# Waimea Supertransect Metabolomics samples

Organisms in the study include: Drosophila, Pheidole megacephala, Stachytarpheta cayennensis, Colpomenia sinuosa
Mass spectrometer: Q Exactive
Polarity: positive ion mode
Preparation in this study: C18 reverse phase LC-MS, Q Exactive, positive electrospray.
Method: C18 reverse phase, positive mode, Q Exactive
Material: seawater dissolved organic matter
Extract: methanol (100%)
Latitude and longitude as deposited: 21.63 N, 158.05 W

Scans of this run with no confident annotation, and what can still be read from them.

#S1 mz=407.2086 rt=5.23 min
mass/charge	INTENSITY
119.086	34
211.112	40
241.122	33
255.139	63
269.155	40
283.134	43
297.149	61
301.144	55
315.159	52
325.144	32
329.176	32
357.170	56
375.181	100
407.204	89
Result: Likely calcium adduct ion: CaC14H36N2O7Na+. Estimated probability 0.69.

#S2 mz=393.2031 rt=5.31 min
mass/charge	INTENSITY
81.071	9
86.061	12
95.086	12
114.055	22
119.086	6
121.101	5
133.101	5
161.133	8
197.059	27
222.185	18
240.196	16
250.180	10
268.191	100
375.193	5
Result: Low-mass fragments fit 161.133 C12H17+, 121.101 C9H13+, 119.086 C9H11+, 114.055 C5H8NO2+, 95.086 C7H11+, 86.061 C4H8NO+, 81.071 C6H9+. Candidate ion formulas, none certain: C20H29N2O6+ 0.37.

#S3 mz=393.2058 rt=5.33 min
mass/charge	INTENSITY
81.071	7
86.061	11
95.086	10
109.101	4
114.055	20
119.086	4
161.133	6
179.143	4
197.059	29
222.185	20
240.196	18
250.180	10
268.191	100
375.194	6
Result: Candidate ion formulas, none certain: C17H33N2O6S+ 0.59. If right, neutral C17H32N2O6S, [M+H]+. If C17H33N2O6S+: fragments: 268.191 C15H26NO3+, 250.180 C15H24NO2+, 240.196 C14H26NO2+, 222.185 C14H24NO+, 197.059 C5H13N2O4S+, 161.133 C12H17+, 114.055 C5H8NO2+, 95.086 C7H11+, 86.061 C4H8NO+, 81.071 C6H9+.

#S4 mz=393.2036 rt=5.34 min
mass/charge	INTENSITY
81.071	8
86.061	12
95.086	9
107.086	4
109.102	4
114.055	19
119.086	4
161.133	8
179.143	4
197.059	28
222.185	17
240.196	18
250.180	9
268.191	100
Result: Low-mass fragments fit 161.133 C12H17+, 114.055 C5H8NO2+, 95.086 C7H11+, 86.061 C4H8NO+, 81.071 C6H9+. Candidate ion formulas, none certain: C17H33N2O6S+ 0.17; C20H29N2O6+ 0.12.

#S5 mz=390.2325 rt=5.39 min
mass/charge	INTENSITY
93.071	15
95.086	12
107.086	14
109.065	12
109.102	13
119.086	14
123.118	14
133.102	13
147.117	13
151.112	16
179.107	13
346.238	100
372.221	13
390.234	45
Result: Low-mass fragments fit 147.117 C11H15+, 133.102 C10H13+, 123.118 C9H15+, 119.086 C9H11+, 109.102 C8H13+, 109.065 C7H9O+, 107.086 C8H11+, 95.086 C7H11+, 93.071 C7H9+.

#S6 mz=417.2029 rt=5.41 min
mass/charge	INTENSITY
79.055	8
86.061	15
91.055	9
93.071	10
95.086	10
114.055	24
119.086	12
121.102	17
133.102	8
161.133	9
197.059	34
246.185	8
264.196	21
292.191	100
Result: Best ion formula, uncertain: C25H30NaO4+. This ion alone may not settle the call. Some main peaks are unassigned, so the spectrum may be mixed.

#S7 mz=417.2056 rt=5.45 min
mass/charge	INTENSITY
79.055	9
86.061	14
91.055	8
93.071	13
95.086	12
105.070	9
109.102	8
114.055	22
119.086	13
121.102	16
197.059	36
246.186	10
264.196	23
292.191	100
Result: Low-mass fragments fit 121.102 C9H13+, 119.086 C9H11+, 114.055 C5H8NO2+, 109.102 C8H13+, 105.070 C8H9+, 95.086 C7H11+, 93.071 C7H9+, 91.055 C7H7+, 86.061 C4H8NO+, 79.055 C6H7+. Candidate ion formulas, none certain: C19H33N2O6S+ 0.31.

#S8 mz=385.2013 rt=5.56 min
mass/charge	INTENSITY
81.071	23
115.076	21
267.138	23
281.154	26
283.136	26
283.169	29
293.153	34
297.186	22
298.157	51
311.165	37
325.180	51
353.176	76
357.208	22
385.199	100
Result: Precursor loses CO to 357.208, CH4O to 353.176, C2H4O2 to 325.180. Low-mass fragments fit 115.076 C6H11O2+, 81.071 C6H9+.

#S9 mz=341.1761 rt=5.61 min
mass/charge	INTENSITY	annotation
95.086	21	C7H11+
107.086	34	C8H11+
121.102	25	C9H13+
129.055	62	C6H9O3+
149.133	29	C11H17+
151.112	29	C10H15O+
159.117	25	C12H15+
163.148	48	C12H19+
173.133	41	C13H17+
189.076	32
191.143	78	C13H19O+
219.138	100	C14H19O2+
267.138	45	C18H19O2+ loss of C3H6O2
341.175	38	C21H25O4+ (precursor)
Result: Best ion formula, uncertain: C21H25O4+. This scan alone may not settle the call. Estimated probability 0.89.

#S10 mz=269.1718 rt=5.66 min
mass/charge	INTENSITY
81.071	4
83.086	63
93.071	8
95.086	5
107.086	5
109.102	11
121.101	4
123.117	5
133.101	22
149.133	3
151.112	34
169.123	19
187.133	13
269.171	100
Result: Low-mass fragments fit 83.086 C6H11+.

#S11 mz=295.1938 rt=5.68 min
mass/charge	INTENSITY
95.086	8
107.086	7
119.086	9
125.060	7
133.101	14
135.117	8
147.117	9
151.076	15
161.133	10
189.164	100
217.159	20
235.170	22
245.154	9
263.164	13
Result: Low-mass fragments fit 161.133 C12H17+, 147.117 C11H15+, 135.117 C10H15+, 133.101 C10H13+, 119.086 C9H11+, 107.086 C8H11+, 95.086 C7H11+. Candidate ion formulas, none certain: C14H31O4S+ 0.08.

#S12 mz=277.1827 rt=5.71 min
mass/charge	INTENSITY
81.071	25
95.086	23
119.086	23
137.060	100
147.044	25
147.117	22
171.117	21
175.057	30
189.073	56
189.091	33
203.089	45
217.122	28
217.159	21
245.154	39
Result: No confident match or formula.

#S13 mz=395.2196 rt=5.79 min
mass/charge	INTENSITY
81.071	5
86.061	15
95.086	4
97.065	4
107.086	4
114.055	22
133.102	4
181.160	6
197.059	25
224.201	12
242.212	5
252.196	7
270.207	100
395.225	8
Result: Low-mass fragments fit 114.055 C5H8NO2+, 86.061 C4H8NO+, 81.071 C6H9+.

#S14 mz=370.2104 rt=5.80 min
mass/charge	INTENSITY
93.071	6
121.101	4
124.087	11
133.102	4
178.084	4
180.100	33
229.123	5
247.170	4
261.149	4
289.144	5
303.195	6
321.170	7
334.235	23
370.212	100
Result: Precursor loses HCl to 334.235. Low-mass fragments fit 133.102 C10H13+, 124.087 C6H10N3+, 121.101 C9H13+, 93.071 C7H9+.

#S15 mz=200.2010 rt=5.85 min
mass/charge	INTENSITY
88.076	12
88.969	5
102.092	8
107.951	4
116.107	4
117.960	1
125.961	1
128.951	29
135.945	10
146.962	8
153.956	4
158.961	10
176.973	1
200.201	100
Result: Best ion formula, uncertain: C12H26NO+.
